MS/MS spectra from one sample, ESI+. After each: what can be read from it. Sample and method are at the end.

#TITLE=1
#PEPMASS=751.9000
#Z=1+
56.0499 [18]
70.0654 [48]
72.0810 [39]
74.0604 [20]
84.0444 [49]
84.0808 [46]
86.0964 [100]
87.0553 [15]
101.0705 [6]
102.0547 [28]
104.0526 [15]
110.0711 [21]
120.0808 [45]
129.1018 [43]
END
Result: By mass alone: 120.0808 C8H10N+, 110.0711 C5H8N3+, 102.0547 C4H8NO2+, 101.0705 C4H9N2O+, 87.0553 C3H7N2O+, 86.0964 C5H12N+, 84.0808 C5H10N+, 84.0444 C4H6NO+, 74.0604 C3H8NO+, 72.0810 C4H10N+, 70.0654 C4H8N+, 56.0499 C3H6N+. Commonly read as 120.0808 (phenylalanine immonium), 110.0711 (histidine immonium), 86.0964 (leucine or isoleucine immonium), though other structures fit. Retention time: 5.0 min.

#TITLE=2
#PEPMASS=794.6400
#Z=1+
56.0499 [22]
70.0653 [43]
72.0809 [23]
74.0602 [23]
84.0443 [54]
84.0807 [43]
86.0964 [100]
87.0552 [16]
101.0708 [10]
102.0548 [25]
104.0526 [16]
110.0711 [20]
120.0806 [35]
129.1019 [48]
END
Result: By mass alone: 129.1019 C6H13N2O+, 120.0806 C8H10N+, 110.0711 C5H8N3+, 102.0548 C4H8NO2+, 101.0708 C4H9N2O+, 87.0552 C3H7N2O+, 86.0964 C5H12N+, 84.0807 C5H10N+, 84.0443 C4H6NO+, 74.0602 C3H8NO+, 72.0809 C4H10N+, 70.0653 C4H8N+, 56.0499 C3H6N+. Commonly read as 120.0806 (phenylalanine immonium), 110.0711 (histidine immonium), 86.0964 (leucine or isoleucine immonium), though other structures fit. Retention time: 4.6 min.

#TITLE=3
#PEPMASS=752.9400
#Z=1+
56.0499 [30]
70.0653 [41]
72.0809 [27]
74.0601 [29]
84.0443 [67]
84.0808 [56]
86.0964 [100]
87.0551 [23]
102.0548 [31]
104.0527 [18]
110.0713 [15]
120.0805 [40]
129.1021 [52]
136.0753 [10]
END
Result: By mass alone: 136.0753 C8H10NO+, 129.1021 C6H13N2O+, 120.0805 C8H10N+, 110.0713 C5H8N3+, 102.0548 C4H8NO2+, 87.0551 C3H7N2O+, 86.0964 C5H12N+, 84.0808 C5H10N+, 84.0443 C4H6NO+, 74.0601 C3H8NO+, 72.0809 C4H10N+, 70.0653 C4H8N+, 56.0499 C3H6N+. Commonly read as 120.0805 (phenylalanine immonium), 86.0964 (leucine or isoleucine immonium), 84.0808 (lysine or pipecolate immonium), though other structures fit. Retention time: 5.1 min.

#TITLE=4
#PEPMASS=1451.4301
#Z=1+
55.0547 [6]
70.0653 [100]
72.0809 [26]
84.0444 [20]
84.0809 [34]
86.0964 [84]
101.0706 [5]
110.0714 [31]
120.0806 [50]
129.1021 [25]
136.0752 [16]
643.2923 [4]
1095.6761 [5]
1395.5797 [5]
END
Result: By mass alone: 129.1021 C6H13N2O+, 120.0806 C8H10N+, 101.0706 C4H9N2O+, 86.0964 C5H12N+, 84.0809 C5H10N+, 84.0444 C4H6NO+, 72.0809 C4H10N+, 70.0653 C4H8N+, 55.0547 C4H7+. Commonly read as 120.0806 (phenylalanine immonium), 86.0964 (leucine or isoleucine immonium), 84.0809 (lysine or pipecolate immonium), though other structures fit. Retention time: 4.7 min.

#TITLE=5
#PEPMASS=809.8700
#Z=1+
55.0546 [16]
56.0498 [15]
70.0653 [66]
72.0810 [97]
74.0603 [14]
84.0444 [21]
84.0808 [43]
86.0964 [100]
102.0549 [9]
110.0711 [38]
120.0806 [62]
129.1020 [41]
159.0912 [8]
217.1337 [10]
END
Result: By mass alone: 159.0912 C10H11N2+, 129.1020 C6H13N2O+, 120.0806 C8H10N+, 110.0711 C5H8N3+, 102.0549 C4H8NO2+, 86.0964 C5H12N+, 84.0808 C5H10N+, 84.0444 C4H6NO+, 74.0603 C3H8NO+, 72.0810 C4H10N+, 70.0653 C4H8N+, 56.0498 C3H6N+, 55.0546 C4H7+. Commonly read as 120.0806 (phenylalanine immonium), 110.0711 (histidine immonium), 86.0964 (leucine or isoleucine immonium), though other structures fit. Retention time: 4.6 min.

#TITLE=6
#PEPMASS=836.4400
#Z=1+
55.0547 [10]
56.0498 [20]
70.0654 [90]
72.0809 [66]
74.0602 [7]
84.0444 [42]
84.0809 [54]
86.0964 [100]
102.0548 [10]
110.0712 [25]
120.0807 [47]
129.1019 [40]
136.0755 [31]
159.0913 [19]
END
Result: By mass alone: 159.0913 C10H11N2+, 136.0755 C8H10NO+, 129.1019 C6H13N2O+, 120.0807 C8H10N+, 110.0712 C5H8N3+, 102.0548 C4H8NO2+, 86.0964 C5H12N+, 84.0809 C5H10N+, 84.0444 C4H6NO+, 74.0602 C3H8NO+, 72.0809 C4H10N+, 70.0654 C4H8N+, 56.0498 C3H6N+, 55.0547 C4H7+. Commonly read as 159.0913 (tryptophan immonium), 136.0755 (tyrosine immonium), 120.0807 (phenylalanine immonium), though other structures fit. Retention time: 5.1 min.

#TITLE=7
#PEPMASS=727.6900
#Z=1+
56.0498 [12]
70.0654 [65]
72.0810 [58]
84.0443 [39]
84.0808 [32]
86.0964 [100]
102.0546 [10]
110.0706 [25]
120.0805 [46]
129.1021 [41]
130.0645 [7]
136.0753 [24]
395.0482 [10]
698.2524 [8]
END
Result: Formula candidates: C44H91N2O5+ (score 0.66, explains 84%). Assuming C44H91N2O5+: peaks explained: 136.0753 C8H10NO+, 130.0645 C9H8N+, 129.1021 C6H13N2O+, 120.0805 C8H10N+, 102.0546 C4H8NO2+, 86.0964 C5H12N+, 84.0808 C5H10N+, 84.0443 C4H6NO+, 72.0810 C4H10N+, 70.0654 C4H8N+, 56.0498 C3H6N+. Retention time: 4.9 min.

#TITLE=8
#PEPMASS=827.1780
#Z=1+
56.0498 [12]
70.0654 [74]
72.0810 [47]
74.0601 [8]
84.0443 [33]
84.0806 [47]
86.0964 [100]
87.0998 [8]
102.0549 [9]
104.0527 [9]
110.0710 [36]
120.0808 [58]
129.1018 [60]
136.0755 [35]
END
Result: By mass alone: 136.0755 C8H10NO+, 129.1018 C6H13N2O+, 120.0808 C8H10N+, 110.0710 C5H8N3+, 102.0549 C4H8NO2+, 86.0964 C5H12N+, 84.0806 C5H10N+, 84.0443 C4H6NO+, 74.0601 C3H8NO+, 72.0810 C4H10N+, 70.0654 C4H8N+, 56.0498 C3H6N+. Commonly read as 136.0755 (tyrosine immonium), 120.0808 (phenylalanine immonium), 110.0710 (histidine immonium), though other structures fit. Retention time: 5.5 min.

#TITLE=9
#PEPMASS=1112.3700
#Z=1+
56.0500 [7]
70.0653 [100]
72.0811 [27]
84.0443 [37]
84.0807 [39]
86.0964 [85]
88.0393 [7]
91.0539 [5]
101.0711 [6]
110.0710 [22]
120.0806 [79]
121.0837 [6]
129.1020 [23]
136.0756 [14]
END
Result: By mass alone: 136.0756 C8H10NO+, 129.1020 C6H13N2O+, 120.0806 C8H10N+, 110.0710 C5H8N3+, 101.0711 C4H9N2O+, 88.0393 C3H6NO2+, 86.0964 C5H12N+, 84.0807 C5H10N+, 84.0443 C4H6NO+, 72.0811 C4H10N+, 70.0653 C4H8N+, 56.0500 C3H6N+. Commonly read as 120.0806 (phenylalanine immonium), 110.0710 (histidine immonium), 86.0964 (leucine or isoleucine immonium), though other structures fit. Retention time: 4.6 min.

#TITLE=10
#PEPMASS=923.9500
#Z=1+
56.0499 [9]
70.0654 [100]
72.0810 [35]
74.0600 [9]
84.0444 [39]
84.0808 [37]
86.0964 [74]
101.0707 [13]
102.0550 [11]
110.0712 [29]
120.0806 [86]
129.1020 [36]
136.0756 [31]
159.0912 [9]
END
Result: By mass alone: 159.0912 C10H11N2+, 136.0756 C8H10NO+, 129.1020 C6H13N2O+, 120.0806 C8H10N+, 110.0712 C5H8N3+, 102.0550 C4H8NO2+, 101.0707 C4H9N2O+, 86.0964 C5H12N+, 84.0808 C5H10N+, 84.0444 C4H6NO+, 74.0600 C3H8NO+, 72.0810 C4H10N+, 70.0654 C4H8N+, 56.0499 C3H6N+. Commonly read as 136.0756 (tyrosine immonium), 120.0806 (phenylalanine immonium), 110.0712 (histidine immonium), though other structures fit. Retention time: 5.3 min.

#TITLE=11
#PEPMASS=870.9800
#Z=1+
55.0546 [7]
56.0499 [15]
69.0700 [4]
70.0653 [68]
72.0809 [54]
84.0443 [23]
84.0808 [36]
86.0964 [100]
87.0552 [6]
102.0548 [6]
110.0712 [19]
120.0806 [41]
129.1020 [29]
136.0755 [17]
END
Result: By mass alone: 136.0755 C8H10NO+, 129.1020 C6H13N2O+, 120.0806 C8H10N+, 110.0712 C5H8N3+, 102.0548 C4H8NO2+, 87.0552 C3H7N2O+, 86.0964 C5H12N+, 84.0808 C5H10N+, 84.0443 C4H6NO+, 72.0809 C4H10N+, 70.0653 C4H8N+, 56.0499 C3H6N+, 55.0546 C4H7+. Commonly read as 136.0755 (tyrosine immonium), 120.0806 (phenylalanine immonium), 110.0712 (histidine immonium), though other structures fit. Retention time: 5.5 min.

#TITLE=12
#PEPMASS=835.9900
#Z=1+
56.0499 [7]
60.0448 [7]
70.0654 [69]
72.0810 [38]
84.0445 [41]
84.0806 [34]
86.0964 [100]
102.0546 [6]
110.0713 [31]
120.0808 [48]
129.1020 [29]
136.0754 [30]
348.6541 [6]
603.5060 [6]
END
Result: By mass alone: 136.0754 C8H10NO+, 129.1020 C6H13N2O+, 120.0808 C8H10N+, 110.0713 C5H8N3+, 102.0546 C4H8NO2+, 86.0964 C5H12N+, 84.0806 C5H10N+, 84.0445 C4H6NO+, 72.0810 C4H10N+, 70.0654 C4H8N+, 60.0448 C2H6NO+, 56.0499 C3H6N+. Commonly read as 136.0754 (tyrosine immonium), 120.0808 (phenylalanine immonium), 110.0713 (histidine immonium), though other structures fit. Retention time: 5.3 min.

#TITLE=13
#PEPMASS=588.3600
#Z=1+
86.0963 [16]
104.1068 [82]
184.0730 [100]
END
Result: By mass alone: 104.1068 C5H14NO+, 86.0963 C5H12N+. Commonly read as 104.1068 (choline), though other structures fit. Retention time: 5.5 min.

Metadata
Organism: Mus musculus
Acquired on: Q Exactive
Preparation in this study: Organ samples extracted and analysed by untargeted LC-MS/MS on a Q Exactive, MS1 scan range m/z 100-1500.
Sex: female
Study: ABX 3D Mouse Plates 22-28
